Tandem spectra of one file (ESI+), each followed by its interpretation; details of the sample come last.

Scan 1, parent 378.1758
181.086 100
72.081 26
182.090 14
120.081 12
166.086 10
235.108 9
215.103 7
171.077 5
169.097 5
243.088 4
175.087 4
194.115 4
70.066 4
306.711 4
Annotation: Low-mass fragments fit 171.077 C7H11N2O3+, 120.081 C8H10N+. Formula: undetermined. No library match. Elutes at 147 s.

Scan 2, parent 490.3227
103.076 100 C5H11O2+ from *CCOCCOC
89.060 91 C4H9O2+
59.050 78 C3H7O+
133.086 42 C6H13O3+
147.102 31 C7H15O3+ from *CCOCCOCCOC
86.097 14
177.112 13 C8H17O4+
70.066 8
87.045 6 C4H7O2+
290.889 6
118.874 6
448.763 6
363.050 5
260.947 5
Annotation: Likely COCCOCCOCCOCCOCCOCCOCCOCCOCCOCCO (C21H44O11, [M+NH4]+). Class: Organooxygen compounds. Confidence 0.72. Elutes at 169 s.
Ranked candidates for C21H44O11 [M+NH4]+: COCCOCCOCCOCCOCCOCCOCCOCCOCCOCCO, p=0.72; other, p=0.28

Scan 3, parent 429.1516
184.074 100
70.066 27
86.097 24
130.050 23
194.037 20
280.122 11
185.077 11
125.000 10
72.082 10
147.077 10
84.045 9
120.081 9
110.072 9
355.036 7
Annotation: Low-mass fragments fit 147.077 C5H11N2O3+, 130.050 C5H8NO3+, 120.081 C8H10N+, 110.072 C5H8N3+. Formula: undetermined. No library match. Elutes at 149 s.

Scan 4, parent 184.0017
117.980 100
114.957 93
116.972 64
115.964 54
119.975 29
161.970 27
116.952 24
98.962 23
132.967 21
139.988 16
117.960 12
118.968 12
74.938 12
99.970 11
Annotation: Reads as inorganic or metal-containing ion. Confidence 0.80. Elutes at 485 s.

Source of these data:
Source: Homo sapiens
MS platform: Q Exactive
Study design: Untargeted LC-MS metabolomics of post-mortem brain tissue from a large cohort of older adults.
Sample: material: brain tissue
Study: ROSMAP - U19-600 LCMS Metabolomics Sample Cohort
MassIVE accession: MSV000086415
